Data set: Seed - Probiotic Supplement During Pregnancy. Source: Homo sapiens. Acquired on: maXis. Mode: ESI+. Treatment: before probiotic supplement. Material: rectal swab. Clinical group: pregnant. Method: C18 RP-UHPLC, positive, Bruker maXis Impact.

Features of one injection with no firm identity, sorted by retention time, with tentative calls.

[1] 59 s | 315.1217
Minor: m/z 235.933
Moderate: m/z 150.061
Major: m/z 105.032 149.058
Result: Tentative composition C18H19O5+. A better scan would help confirm this. Much of the strong signal is not assigned to this ion.

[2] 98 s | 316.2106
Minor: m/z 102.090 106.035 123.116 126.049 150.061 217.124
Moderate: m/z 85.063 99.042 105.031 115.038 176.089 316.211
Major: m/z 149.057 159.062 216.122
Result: Tentative composition C16H30NO5+. A better scan would help confirm this. Much of the strong signal is not assigned to this ion.

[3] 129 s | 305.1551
Minor: m/z 95.014 [C5H3O2+]
Moderate: m/z 137.058
Major: m/z 305.156 [C12H26NaO7+ precursor]
Result: [M+Na]+ of C12H26O7; best candidate, uncertain: Hexaethylene glycol, OCCOCCOCCOCCOCCOCCO. This ion alone may not settle the call. Confidence 0.65.

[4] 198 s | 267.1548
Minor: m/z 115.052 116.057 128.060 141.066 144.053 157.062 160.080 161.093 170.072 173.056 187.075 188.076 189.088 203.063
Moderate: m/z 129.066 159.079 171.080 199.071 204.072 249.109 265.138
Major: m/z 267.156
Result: Tentative composition C13H24NaO4+. A better scan would help confirm this.

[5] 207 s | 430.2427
Minor: m/z 99.042 102.089 160.069 176.090 242.138 [C12H20NO4+]
Moderate: m/z 115.037 123.115 217.124 430.244 [C21H36NO8+ precursor]
Major: m/z 159.063 216.121 [C10H18NO4+]
Result: C21H36NO8+; most likely C21H35NO8 as [M+H]+. No structure assigned. A better scan would help confirm this. Confidence 0.74.
Structure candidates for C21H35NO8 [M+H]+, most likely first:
COC(=O)CCC(=O)OCCN1C(C)(C)CC(OC(=O)CCC(=O)OC)CC1(C)C 25%
CC1(C)CC(OC(=O)CCCC(=O)O)CC(C)(C)N1CCOC(=O)CCCC(=O)O (in silico) 5%
not listed 70%

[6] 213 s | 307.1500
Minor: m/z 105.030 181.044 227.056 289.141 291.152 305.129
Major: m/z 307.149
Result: Tentative composition C15H24NaO5+. A better scan would help confirm this.

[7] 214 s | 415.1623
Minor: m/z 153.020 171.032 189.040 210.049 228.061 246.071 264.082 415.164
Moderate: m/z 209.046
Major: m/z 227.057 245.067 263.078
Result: Ranked ion formulas (unconfirmed): C20H23N4O6+, score 0.23.

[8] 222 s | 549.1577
Minor: m/z 158.996 181.050 [C9H9O4+] 201.007 233.074 235.095 291.119 335.096 338.108 339.124 353.108 371.115 516.138 534.133 547.280
Moderate: m/z 337.102 515.162
Major: m/z 549.157 [C24H30NaO13+ precursor]
Result: [M+Na]+ of C24H30O13; a weak lead is COc1cc(C(=O)OCC2OC(Oc3cc(OC)c(OC)c(OC)c3)C(O)C(O)C2O)cc(OC)c1O or something close to it. This ion alone may not settle the call. Confidence 0.52.

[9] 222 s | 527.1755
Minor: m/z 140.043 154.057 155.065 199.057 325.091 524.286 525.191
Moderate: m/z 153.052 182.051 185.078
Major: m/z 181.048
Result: Tentative composition C24H31O13+. A better scan would help confirm this. Much of the strong signal is not assigned to this ion.

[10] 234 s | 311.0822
Minor: m/z 127.049 [C5H7N2O2+] 141.052 155.068 157.079 218.023 [C6H8N3O4S+] 230.081
Moderate: m/z 92.048 [C6H6N+] 154.060 [C6H8N3O2+] 156.011 [C6H6NO2S+] 173.058 245.104 [C12H13N4O2+] 311.082 [C12H15N4O4S+ precursor]
Major: m/z 108.043 156.076 [C6H10N3O2+]
Result: Likely Sulfadimethoxine, COc1cc(NS(=O)(=O)c2ccc(N)cc2)nc(OC)n1 (C12H14N4O4S, [M+H]+). Class: Benzene and substituted derivatives. Confidence 0.79.
Structure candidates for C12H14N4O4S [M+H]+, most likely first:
Sulfadimethoxine, COc1cc(NS(=O)(=O)c2ccc(N)cc2)nc(OC)n1 79%
sulphamoprine, COc1cc(OC)nc(NS(=O)(=O)c2ccc(N)cc2)n1 9%
Sulfadoxine, COc1ncnc(NS(=O)(=O)c2ccc(N)cc2)c1OC 5%
not listed 7%

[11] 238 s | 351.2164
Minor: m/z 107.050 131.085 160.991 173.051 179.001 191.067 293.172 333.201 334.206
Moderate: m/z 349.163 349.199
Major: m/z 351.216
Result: C18H32NaO5+; most likely C18H32O5 as [M+Na]+. No structure assigned.

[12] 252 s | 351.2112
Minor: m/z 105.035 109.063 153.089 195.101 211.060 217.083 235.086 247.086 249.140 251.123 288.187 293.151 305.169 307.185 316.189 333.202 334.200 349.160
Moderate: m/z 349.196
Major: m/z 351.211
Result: Tentative composition C18H32NaO5+. A better scan would help confirm this.

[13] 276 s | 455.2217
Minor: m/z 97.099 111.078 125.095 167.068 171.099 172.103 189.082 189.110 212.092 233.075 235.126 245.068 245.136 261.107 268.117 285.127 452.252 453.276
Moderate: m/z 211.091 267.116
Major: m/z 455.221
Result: Tentative composition C21H36NaO9+. This ion alone may not settle the call.

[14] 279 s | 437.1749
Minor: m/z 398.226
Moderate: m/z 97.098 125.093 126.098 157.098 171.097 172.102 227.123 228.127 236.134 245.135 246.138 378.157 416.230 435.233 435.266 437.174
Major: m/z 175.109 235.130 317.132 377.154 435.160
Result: Tentative composition C20H30NaO9+. A better scan would help confirm this.

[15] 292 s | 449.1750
Minor: m/z 125.094 185.112 227.126 233.076 [C11H14NaO4+] 241.140 [C11H22NaO4+] 334.096 335.094 447.234 447.268
Moderate: m/z 333.092 [C15H18NaO7+]
Major: m/z 449.176 [C21H30NaO9+ precursor]
Result: Tentative composition C21H30NaO9+. A better scan would help confirm this. Confidence 0.70.

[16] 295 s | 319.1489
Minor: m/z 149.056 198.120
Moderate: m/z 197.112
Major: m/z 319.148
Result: Tentative composition C16H24NaO5+. A better scan would help confirm this.

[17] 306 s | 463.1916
Minor: m/z 97.061 [C4H10NaO+] 233.076 271.109 341.160 348.112 349.116 460.244 461.217 461.284
Moderate: m/z 347.108 [C16H20NaO7+]
Major: m/z 463.192 [C22H32NaO9+ precursor]
Result: Tentative composition C22H32NaO9+. A better scan would help confirm this. Confidence 0.70.

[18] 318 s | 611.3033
Minor: m/z 125.094 [C6H14NaO+] 165.123 171.103 [C9H15O3+] 197.075 211.092 212.100 213.113 [C11H17O4+] 227.125 [C10H20NaO4+] 249.108 [C12H18NaO4+] 267.116 401.222 [C20H33O8+] 415.228 424.198 425.200 438.217 547.364 608.370 609.344
Moderate: m/z 423.198 437.213
Major: m/z 611.303 [C29H48NaO12+ precursor]
Result: Tentative composition C29H48NaO12+.

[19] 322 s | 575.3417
Minor: m/z 172.103 277.179 [C17H25O3+] 370.232 416.237 558.331 575.349 [C29H51O11+ precursor]
Moderate: m/z 97.099 [C7H13+] 143.104 153.089 [C9H13O2+] 189.111 [C9H17O4+] 228.128 245.136 [C12H21O5+] 388.239 397.221 [C21H33O7+] 415.232 [C21H35O8+] 539.320 [C29H47O9+] 557.330 [C29H49O10+]
Major: m/z 125.094 171.100 227.125 369.227 [C20H33O6+] 387.237 [C20H35O7+]
Result: Ion formula C29H51O11+; adduct and structure open. Class: Glycerolipids. Confidence 0.98.

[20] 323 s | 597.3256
Minor: m/z 97.100 [C7H13+] 125.094 [C6H14NaO+] 171.101 183.097 189.111 [C9H17O4+] 193.082 [C9H14NaO3+] 211.092 212.096 227.125 [C10H20NaO4+] 249.106 351.208 387.236 388.234 410.222 411.226 415.233 416.231 437.213 [C21H34NaO8+] 438.219
Moderate: m/z 409.219 595.344
Major: m/z 597.325 [C29H50NaO11+ precursor]
Result: Ion formula C29H50NaO11+; adduct and structure open. Class: Glycerolipids. Confidence 0.98.

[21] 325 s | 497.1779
Minor: m/z 105.031 [C5H6NaO+] 130.055 171.043 234.079 261.109 [C13H18NaO4+] 278.070 317.097 376.144 381.096 [C19H18NaO7+] 382.096
Moderate: m/z 129.050 233.076 [C11H14NaO4+] 277.067 [C12H14NaO6+] 375.141
Major: m/z 497.177 [C25H30NaO9+ precursor]
Result: C25H30NaO9+; most likely C25H30O9 as [M+Na]+. No structure assigned. Class: Benzene and substituted derivatives. Confidence 0.90.

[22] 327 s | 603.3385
Minor: m/z 97.099 [C7H13+] 107.083 143.105 172.103 228.130 305.174 [C18H25O4+] 379.210 [C21H31O6+] 549.305 [C30H45O9+] 568.323 586.329
Moderate: m/z 125.094 153.089 189.110 [C9H17O4+] 245.136 [C19H17+] 398.224 416.235 567.319 [C30H47O10+] 585.325 [C30H49O11+]
Major: m/z 171.100 227.126 [C12H19O4+] 397.222 [C21H33O7+] 415.232 [C21H35O8+]
Result: Tentative composition C30H51O12+.
